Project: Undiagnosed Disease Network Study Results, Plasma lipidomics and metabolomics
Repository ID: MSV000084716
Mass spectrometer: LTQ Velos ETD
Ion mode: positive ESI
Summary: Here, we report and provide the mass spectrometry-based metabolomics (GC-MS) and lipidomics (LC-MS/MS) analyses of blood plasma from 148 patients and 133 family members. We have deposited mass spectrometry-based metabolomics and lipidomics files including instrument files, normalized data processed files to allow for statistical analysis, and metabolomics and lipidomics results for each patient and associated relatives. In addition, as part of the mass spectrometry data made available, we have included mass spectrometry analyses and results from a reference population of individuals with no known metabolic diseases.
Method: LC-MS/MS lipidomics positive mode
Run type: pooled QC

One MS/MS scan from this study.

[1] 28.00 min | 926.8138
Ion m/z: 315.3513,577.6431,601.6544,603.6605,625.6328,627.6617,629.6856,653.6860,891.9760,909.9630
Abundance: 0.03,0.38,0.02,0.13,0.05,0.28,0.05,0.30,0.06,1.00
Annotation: Ion formula probably C59H108NO6+. Some main peaks are unassigned, so the spectrum may be mixed.
